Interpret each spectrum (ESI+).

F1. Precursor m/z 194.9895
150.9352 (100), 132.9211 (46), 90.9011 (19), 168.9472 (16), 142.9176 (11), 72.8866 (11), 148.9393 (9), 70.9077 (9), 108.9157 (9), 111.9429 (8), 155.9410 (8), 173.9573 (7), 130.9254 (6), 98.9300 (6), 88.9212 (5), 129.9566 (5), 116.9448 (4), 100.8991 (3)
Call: Reads as inorganic or metal-containing ion. (p = 0.80). Retention 0.1 min.

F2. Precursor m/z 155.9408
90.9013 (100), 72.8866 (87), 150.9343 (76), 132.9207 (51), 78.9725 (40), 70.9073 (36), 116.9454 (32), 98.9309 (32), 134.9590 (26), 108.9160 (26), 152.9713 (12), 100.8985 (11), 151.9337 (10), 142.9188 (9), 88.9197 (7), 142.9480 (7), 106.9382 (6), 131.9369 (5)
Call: Reads as inorganic or metal-containing ion. (p = 0.80). Retention 0.1 min.

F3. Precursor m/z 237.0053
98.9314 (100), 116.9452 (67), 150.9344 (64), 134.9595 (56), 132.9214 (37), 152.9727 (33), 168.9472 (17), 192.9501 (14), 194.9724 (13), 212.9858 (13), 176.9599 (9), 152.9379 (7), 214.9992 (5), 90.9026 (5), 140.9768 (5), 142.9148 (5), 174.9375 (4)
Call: Reads as inorganic or metal-containing ion. (p = 0.80). Retention 0.2 min.

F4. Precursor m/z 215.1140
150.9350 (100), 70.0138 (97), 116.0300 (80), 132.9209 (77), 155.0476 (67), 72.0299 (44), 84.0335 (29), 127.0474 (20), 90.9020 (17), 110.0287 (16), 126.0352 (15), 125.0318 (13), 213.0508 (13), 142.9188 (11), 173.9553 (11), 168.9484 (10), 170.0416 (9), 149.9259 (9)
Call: Reads as inorganic or metal-containing ion. A better scan would help confirm this. (p = 0.78). Retention 0.4 min.

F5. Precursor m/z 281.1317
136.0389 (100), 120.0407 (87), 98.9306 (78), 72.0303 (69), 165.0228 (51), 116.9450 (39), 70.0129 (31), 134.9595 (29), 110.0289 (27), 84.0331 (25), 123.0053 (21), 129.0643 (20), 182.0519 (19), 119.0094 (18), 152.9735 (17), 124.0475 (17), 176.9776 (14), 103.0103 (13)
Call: Reads as metal adduct ion. (p = 0.59). Retention 0.6 min.

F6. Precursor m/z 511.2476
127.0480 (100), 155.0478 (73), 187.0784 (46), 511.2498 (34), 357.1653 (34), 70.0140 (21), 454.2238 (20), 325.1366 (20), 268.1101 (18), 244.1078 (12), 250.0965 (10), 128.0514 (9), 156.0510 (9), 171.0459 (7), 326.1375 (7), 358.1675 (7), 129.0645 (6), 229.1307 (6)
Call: Formula: undetermined. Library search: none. Retention 0.6 min.

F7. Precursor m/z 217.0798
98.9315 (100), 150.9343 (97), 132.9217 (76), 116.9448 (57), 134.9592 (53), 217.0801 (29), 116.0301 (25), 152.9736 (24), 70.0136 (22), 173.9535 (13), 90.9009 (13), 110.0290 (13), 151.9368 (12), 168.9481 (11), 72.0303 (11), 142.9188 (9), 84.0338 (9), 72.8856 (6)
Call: Reads as inorganic or metal-containing ion. (p = 0.80). Retention 0.7 min.

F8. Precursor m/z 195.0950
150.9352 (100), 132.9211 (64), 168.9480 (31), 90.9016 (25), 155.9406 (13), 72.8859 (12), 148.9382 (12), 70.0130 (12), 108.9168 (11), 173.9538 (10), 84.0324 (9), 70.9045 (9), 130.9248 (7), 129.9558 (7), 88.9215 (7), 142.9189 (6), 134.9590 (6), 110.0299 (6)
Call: Reads as inorganic or metal-containing ion. (p = 0.80). Retention 0.8 min.

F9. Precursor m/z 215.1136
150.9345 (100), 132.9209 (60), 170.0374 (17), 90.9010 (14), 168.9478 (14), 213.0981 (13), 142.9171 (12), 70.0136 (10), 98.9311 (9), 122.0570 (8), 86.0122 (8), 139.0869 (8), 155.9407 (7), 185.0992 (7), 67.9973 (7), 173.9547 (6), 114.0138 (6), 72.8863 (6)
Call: Reads as inorganic or metal-containing ion. (p = 0.80). Retention 1.0 min.

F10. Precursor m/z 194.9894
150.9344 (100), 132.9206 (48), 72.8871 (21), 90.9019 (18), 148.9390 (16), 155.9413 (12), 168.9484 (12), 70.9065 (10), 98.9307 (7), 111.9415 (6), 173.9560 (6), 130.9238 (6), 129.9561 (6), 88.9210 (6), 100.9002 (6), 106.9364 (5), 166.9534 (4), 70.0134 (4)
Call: Reads as inorganic or metal-containing ion. (p = 0.80). Retention 1.6 min.

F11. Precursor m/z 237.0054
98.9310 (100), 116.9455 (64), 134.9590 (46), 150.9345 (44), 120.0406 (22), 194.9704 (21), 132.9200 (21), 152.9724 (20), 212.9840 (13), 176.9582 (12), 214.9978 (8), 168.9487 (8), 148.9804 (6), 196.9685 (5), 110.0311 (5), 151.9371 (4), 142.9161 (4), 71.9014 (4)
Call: Reads as inorganic or metal-containing ion. (p = 0.80). Retention 1.9 min.

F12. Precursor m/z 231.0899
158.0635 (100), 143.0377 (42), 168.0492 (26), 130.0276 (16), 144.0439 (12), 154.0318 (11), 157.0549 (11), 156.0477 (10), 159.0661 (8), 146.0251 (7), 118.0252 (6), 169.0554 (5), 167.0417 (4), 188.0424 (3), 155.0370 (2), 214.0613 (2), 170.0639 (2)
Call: Tentative formulas, best first: C8H15N4O2S+ (68% of fragment height). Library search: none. Retention 1.9 min.

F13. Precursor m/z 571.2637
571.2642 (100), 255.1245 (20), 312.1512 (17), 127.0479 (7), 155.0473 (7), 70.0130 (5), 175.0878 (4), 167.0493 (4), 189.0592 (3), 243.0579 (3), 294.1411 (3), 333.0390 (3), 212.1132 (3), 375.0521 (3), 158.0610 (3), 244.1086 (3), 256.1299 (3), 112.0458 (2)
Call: Tentative formulas, best first: C28H40N2NaO9+ (88% of fragment height). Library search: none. Retention 2.2 min.

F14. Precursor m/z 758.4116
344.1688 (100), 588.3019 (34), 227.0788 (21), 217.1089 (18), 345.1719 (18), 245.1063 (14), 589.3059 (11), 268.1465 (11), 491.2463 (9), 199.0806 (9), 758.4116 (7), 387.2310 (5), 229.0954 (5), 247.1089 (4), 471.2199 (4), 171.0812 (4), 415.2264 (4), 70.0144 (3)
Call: Tentative formulas, best first: C41H60NO12+ (94% of fragment height). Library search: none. Retention 3.2 min.

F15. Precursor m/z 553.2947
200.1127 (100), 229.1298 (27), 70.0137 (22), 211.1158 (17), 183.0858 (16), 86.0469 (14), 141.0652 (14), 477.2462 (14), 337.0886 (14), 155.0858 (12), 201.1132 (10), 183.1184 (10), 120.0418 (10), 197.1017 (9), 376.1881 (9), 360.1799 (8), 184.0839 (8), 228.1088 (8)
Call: Low-mass fragments fit 155.0858 C12H11+. Formula: undetermined. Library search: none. Retention 3.7 min.

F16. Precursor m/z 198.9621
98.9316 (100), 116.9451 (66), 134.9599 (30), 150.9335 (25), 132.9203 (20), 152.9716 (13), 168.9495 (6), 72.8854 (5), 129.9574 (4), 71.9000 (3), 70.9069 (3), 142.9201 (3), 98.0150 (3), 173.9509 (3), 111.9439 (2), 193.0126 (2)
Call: Reads as inorganic or metal-containing ion. (p = 0.80). Retention 4.1 min.

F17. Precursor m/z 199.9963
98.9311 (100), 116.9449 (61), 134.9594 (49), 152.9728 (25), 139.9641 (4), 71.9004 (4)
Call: Reads as inorganic or metal-containing ion. (p = 0.80). Retention 4.4 min.

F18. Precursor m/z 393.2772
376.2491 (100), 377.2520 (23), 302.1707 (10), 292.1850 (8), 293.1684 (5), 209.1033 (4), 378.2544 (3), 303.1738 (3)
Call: Neutral losses: NH3 to 376.2491. Tentative formulas, best first: C22H37N2O4+ (52% of fragment height). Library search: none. Retention 4.4 min.

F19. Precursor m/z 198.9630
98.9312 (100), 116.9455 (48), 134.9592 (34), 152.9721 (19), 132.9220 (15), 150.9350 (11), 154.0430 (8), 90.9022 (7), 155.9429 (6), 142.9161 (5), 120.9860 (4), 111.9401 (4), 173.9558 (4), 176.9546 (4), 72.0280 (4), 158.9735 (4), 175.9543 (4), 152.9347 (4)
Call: Reads as inorganic or metal-containing ion. (p = 0.80). Retention 4.6 min.

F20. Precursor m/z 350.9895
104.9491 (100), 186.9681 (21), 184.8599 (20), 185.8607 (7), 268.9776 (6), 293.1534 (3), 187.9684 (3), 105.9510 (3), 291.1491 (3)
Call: Reads as inorganic or metal-containing ion. (p = 0.80). Retention 6.2 min.

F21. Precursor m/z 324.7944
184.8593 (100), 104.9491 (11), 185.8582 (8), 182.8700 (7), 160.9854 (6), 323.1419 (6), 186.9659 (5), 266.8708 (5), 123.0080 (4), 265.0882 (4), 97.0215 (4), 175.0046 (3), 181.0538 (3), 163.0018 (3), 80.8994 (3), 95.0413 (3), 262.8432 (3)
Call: Reads as inorganic or metal-containing ion. (p = 0.80). Retention 7.0 min.

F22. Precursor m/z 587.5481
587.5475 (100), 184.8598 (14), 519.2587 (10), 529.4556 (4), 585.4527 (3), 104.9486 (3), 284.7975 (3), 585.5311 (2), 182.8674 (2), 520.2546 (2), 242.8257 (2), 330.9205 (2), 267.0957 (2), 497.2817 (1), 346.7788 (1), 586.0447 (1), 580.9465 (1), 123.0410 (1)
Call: Reads as inorganic or metal-containing ion. (p = 0.80). Retention 7.1 min.

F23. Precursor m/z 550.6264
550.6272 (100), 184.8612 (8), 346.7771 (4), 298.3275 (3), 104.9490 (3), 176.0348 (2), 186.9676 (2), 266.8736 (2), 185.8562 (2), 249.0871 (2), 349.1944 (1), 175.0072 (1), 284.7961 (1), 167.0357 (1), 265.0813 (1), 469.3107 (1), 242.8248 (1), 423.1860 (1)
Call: Reads as inorganic or metal-containing ion. A better scan would help confirm this. (p = 0.77). Retention 7.3 min.

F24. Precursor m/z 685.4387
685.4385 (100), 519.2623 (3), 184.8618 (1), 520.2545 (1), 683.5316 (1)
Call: Ion C42H63NaO4P+, likely [M+Na]+ of C42H63O4P; structure open. This ion alone may not settle the call. (p = 0.77). Retention 7.3 min.

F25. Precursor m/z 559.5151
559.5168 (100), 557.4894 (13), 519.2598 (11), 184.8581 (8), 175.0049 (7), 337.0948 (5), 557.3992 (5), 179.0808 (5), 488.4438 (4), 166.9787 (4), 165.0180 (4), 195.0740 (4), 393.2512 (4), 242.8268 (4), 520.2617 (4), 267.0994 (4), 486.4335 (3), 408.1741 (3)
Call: Reads as inorganic or metal-containing ion. A better scan would help confirm this. (p = 0.72). Retention 7.6 min.

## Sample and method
Organism: Paenibacillus peoriae
MS platform: impact HD
Study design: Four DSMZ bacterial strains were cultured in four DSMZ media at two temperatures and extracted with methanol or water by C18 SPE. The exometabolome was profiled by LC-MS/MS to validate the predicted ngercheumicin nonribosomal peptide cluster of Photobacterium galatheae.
Sample: medium: DSMZ medium 830; extract: methanol; setting: growth temperature 28 C; strain: DSM 8320
Dataset: Untargeted LC-MS/MS bacterial exometabolome
Accession: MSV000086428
